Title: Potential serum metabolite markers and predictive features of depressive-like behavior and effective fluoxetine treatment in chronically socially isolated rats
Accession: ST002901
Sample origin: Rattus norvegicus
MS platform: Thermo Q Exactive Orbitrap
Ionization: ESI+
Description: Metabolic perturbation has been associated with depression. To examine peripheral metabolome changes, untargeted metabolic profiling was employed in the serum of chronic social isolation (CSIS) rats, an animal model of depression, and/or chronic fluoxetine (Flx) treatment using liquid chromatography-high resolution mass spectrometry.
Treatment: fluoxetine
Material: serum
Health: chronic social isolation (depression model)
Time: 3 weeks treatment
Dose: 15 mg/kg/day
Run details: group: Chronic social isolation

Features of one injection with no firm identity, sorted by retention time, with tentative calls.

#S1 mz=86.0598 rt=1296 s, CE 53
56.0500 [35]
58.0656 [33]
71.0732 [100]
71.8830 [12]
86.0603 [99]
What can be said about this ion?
C4H8NO+; most likely C4H7NO as [M+H]+. No structure assigned. The spectrum may be mixed.

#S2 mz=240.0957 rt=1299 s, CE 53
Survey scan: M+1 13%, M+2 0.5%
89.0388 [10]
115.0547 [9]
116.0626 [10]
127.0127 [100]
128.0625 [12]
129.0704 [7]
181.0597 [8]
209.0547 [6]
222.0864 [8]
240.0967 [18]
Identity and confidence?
The ion is C13H17ClNO+. The selected precursor is its M+2 isotope peak.

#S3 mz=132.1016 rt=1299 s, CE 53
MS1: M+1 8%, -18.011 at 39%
51.6837 [11]
52.0310 [10]
53.4815 [10]
67.8176 [11]
69.6366 [11]
83.9145 [10]
86.0968 [100] <C5H12N+ (CH2O2 lost)>
106.5724 [12]
Best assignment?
C6H14NO2+; most likely C6H13NO2 as [M+H]+. No structure assigned. Likely class: Carboxylic acids and derivatives.
Candidates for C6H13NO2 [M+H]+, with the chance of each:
  0.27 Isoleucine, CCC(C)C(N)C(=O)O
  0.06 Leucine, CC(C)CC(N)C(=O)O
  0.03 Norleucine, CCCCC(N)C(=O)O
  0.64 something else

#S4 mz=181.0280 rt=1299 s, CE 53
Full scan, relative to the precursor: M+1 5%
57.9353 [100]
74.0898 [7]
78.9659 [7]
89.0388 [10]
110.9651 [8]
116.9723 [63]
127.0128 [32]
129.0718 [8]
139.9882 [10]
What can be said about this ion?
Likely inorganic or metal-containing ion.

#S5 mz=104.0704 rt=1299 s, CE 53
58.0656 [58] <C3H8N+ (CH2O2 lost)>
59.0733 [6]
60.0812 [100] <C3H10N+ (CO2 lost)>
Annotation?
C4H10NO2+; most likely C4H9NO2 as [M+H]+. No structure assigned. The spectrum may be mixed.

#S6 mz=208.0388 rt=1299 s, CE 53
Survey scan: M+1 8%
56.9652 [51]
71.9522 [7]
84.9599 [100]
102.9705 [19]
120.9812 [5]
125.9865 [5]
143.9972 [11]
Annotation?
Likely inorganic or metal-containing ion.

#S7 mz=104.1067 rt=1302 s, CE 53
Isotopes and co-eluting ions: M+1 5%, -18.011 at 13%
58.0656 [25] <C3H8N+ (C2H6O lost)>
59.0734 [2]
60.0812 [37] <C3H10N+ (C2H4O lost)>
104.1073 [100] <C5H14NO+ precursor>
What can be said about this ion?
Tentatively Choline, C[N+](C)(C)CCO (C5H14NO, [M]+). Likely class: Organonitrogen compounds.
Candidates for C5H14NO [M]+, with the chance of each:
  0.58 Choline, C[N+](C)(C)CCO
  0.42 something else

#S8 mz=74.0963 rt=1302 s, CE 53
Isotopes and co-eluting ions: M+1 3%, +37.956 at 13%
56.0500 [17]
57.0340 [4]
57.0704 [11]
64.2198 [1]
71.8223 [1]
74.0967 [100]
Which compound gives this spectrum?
Ion formula probably C4H12N+.

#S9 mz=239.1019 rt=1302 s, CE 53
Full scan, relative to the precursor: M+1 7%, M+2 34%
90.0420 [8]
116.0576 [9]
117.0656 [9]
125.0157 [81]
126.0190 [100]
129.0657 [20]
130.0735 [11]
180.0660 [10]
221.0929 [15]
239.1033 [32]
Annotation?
The ion is C13H17ClNO+. The selected precursor is its M+1 isotope peak.

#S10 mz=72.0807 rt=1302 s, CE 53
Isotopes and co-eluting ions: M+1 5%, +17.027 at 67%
55.0547 [7] <C4H7+ (NH3 lost)>
56.0500 [2] <C3H6N+ (CH4 lost)>
57.0578 [5]
65.0565 [1]
70.0654 [1]
72.0810 [100] <C4H10N+ precursor>
Best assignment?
The ion is C4H10N+.

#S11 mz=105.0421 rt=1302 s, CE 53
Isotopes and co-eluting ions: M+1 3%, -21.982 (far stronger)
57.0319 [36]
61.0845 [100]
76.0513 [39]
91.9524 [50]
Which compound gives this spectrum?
The ion is C4H6N2Na+. Another ion of the same compound would help confirm this.

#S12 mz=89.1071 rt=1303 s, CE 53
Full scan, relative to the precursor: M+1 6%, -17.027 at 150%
72.0446 [11]
72.0810 [100] <C4H10N+ (NH3 lost)>
Best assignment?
C4H13N2+; most likely C4H12N2 as [M+H]+. No structure assigned. Likely class: Organonitrogen compounds.
Candidates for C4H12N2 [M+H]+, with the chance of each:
  0.14 Putrescine, NCCCCN
  0.06 1,1-Dimethylethylenediamine, CN(C)CCN
  0.04 N'-methylpropane-1,3-diamine, CNCCCN
  0.04 N-Ethylethylenediamine, CCNCCN
  0.72 something else

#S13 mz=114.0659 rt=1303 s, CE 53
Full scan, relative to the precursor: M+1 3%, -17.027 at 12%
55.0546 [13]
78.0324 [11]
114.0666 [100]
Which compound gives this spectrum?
The ion is C4H8N3O+. A better scan would help confirm this.

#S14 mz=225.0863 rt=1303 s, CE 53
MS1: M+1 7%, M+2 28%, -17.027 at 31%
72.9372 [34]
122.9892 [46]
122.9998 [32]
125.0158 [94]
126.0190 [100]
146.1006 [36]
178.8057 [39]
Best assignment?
The ion is C10H13N2O4+. A better scan would help confirm this. Much of the strong signal is not assigned to this ion.

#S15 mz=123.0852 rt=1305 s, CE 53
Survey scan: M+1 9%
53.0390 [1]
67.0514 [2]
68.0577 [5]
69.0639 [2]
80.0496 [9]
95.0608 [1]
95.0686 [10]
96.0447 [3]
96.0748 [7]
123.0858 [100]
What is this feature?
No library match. No confident formula. Neutral losses: HCN to 96.0748.
